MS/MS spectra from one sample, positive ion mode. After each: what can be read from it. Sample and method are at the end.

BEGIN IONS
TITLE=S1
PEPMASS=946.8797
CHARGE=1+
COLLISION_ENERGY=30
74.097 40
85.102 41 C6H13+
88.113 999
102.128 413
END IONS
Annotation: Ion formula probably C60H116NO6+. (p = 0.83). tR 30.9 min.

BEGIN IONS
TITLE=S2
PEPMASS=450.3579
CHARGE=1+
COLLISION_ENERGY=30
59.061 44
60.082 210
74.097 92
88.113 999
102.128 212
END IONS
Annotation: Formula candidates: C27H48NO4+ (score 0.86, explains 74%). Assuming C27H48NO4+: assigned ions: 102.128 C6H16N+, 88.113 C5H14N+, 74.097 C4H12N+, 60.082 C3H10N+. tR 30.7 min.

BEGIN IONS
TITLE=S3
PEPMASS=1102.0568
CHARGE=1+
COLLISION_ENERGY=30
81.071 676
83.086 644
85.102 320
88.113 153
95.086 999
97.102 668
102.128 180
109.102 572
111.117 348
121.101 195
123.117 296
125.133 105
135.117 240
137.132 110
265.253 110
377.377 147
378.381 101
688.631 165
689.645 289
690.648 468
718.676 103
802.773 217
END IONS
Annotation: Ion formula probably C71H138NO6+. tR 30.8 min.

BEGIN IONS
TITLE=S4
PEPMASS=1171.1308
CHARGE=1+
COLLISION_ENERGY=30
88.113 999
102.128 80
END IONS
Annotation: Fragments with one fitting formula: 102.128 C6H16N+, 88.113 C5H14N+. tR 30.8 min.

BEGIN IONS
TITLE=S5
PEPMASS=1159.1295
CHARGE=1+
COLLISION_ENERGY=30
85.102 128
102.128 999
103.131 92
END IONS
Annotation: Fragments with one fitting formula: 102.128 C6H16N+, 85.102 C6H13+. tR 31.0 min.

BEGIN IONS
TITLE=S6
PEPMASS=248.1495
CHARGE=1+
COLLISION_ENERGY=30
57.034 280 C3H5O+
59.050 439 C3H7O+
59.061 888
60.082 786
70.045 330
70.046 485
71.050 446 C4H7O+
74.097 881
85.065 322 C5H9O+
88.113 306
97.065 676 C6H9O+
99.045 513 C5H7O2+
101.060 999 C5H9O2+
102.128 335
111.044 419 C6H7O2+
111.081 272 C7H11O+
113.060 486 C6H9O2+
123.081 959 C8H11O+
125.090 801
150.053 249
153.091 268 C9H13O2+ (C2H9NO3 lost)
188.143 330
END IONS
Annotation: Ion formula probably C11H22NO5+. The call may need more than this one scan. (p = 0.84). tR 30.7 min.

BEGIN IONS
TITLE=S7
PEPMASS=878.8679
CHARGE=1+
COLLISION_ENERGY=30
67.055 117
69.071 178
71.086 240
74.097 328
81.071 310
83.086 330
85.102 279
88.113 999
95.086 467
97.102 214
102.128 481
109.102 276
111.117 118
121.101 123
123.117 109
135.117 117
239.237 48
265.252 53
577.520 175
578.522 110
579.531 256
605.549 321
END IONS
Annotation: Fragments with one fitting formula: 135.117 C10H15+, 123.117 C9H15+, 121.101 C9H13+, 111.117 C8H15+, 109.102 C8H13+, 102.128 C6H16N+, 97.102 C7H13+, 95.086 C7H11+, 88.113 C5H14N+, 85.102 C6H13+, 83.086 C6H11+, 81.071 C6H9+, 74.097 C4H12N+, 71.086 C5H11+, 69.071 C5H9+, 67.055 C5H7+. The spectrum may be mixed. tR 30.9 min.

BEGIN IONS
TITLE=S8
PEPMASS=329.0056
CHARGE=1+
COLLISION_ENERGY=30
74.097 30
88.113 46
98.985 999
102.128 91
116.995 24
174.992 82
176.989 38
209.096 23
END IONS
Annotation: Ion formula probably C9H19Cl3O4P+. What was isolated is the M+2 isotope of that ion. tR 31.0 min.

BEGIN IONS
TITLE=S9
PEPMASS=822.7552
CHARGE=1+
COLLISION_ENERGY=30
67.055 173 C5H7+
69.071 492 C5H9+
71.086 764 C5H11+
81.070 624 C6H9+
83.086 560 C6H11+
85.102 472 C6H13+
95.086 999 C7H11+
97.102 292 C7H13+
102.128 293
109.101 608 C8H13+
123.117 381 C9H15+
135.117 369 C10H15+
147.117 172 C11H15+
149.133 283 C11H17+
161.133 418 C12H17+
239.237 321 C16H31O+
301.289 719 C22H37+
313.289 283 C23H37+
369.351 476 C27H45+
383.368 661 C28H47+
549.488 491 C35H65O4+
551.504 320 C35H67O4+
END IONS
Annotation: Ion formula probably C51H100NO6+. Likely class: Glycerolipids. (p = 0.74). tR 30.9 min.

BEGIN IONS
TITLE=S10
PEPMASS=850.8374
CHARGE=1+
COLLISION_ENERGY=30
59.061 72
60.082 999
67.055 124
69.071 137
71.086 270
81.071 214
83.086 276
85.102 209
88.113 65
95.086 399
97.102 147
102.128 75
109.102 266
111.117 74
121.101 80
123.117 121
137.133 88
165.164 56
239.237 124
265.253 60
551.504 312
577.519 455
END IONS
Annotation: Fragments with one fitting formula: 165.164 C12H21+, 137.133 C10H17+, 123.117 C9H15+, 121.101 C9H13+, 111.117 C8H15+, 109.102 C8H13+, 102.128 C6H16N+, 97.102 C7H13+, 95.086 C7H11+, 88.113 C5H14N+, 85.102 C6H13+, 83.086 C6H11+, 81.071 C6H9+, 71.086 C5H11+, 69.071 C5H9+, 67.055 C5H7+, 59.061 C2H7N2+. The spectrum may be mixed. tR 30.9 min.

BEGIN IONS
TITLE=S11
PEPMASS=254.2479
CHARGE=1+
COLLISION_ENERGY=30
57.071 89 C4H9+
59.050 120 C3H7O+
60.082 167 C3H10N+
69.071 119 C5H9+
70.043 54
71.086 91 C5H11+
72.082 210 C4H10N+
83.086 95 C6H11+
86.097 333 C5H12N+
98.097 165 C6H12N+
100.113 562 C6H14N+
140.144 175 C9H18N+
154.159 999 C10H20N+
155.154 362
169.170 277
183.186 185
194.190 169 C13H24N+ (C3H8O lost)
197.201 358
209.201 166
212.201 147 C13H26NO+ (C3H6 lost)
236.220 111
254.248 855 precursor
END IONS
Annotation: Ion formula probably C16H32NO+. (p = 0.53). tR 30.7 min.

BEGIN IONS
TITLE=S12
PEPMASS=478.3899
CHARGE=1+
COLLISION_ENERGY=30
59.061 20
60.082 212
74.097 114
85.102 65 C6H13+
88.113 999
102.128 633
END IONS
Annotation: Ion formula probably C29H52NO4+. Likely class: Steroids and steroid derivatives. (p = 0.84). tR 30.8 min.

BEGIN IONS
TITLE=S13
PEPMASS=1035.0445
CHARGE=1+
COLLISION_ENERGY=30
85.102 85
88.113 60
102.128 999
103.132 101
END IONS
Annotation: Fragments with one fitting formula: 102.128 C6H16N+, 88.113 C5H14N+, 85.102 C6H13+. tR 30.9 min.

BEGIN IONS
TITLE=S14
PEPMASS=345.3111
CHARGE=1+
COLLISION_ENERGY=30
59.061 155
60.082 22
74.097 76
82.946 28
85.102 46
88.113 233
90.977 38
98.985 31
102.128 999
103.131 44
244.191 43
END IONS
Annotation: Formula candidates: C19H41N2O3+ (score 0.82, explains 57%). Assuming C19H41N2O3+: fragments: 244.191 C13H26NO3+, 102.128 C6H16N+, 88.113 C5H14N+, 85.102 C6H13+, 74.097 C4H12N+, 59.061 C2H7N2+. tR 31.0 min.

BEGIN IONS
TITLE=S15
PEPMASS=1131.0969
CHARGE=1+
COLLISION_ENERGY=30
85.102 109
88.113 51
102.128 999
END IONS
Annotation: Fragments with one fitting formula: 102.128 C6H16N+, 88.113 C5H14N+, 85.102 C6H13+. tR 30.7 min.

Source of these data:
Organism: Homo sapiens
Acquired on: Thermo Q Exactive Orbitrap
Study design: Untargeted lipidomics of MiaPaCa-2 pancreatic cancer cells compared between control and cystine limitation stress adapted (CLSA) cells. The study asks how chronic cystine limitation reprograms lipid metabolism.
Preparation in this study: Cells scraped, lipids extracted with methanol/MTBE/water, upper phase dried; reversed-phase C18 LC on Thermo Q Exactive Orbitrap with positive/negative polarity switching.
Material: pancreatic cancer cells
Strain: MiaPaCa-2
Extract: methanol/MTBE/water lipid extraction (upper MTBE phase)
This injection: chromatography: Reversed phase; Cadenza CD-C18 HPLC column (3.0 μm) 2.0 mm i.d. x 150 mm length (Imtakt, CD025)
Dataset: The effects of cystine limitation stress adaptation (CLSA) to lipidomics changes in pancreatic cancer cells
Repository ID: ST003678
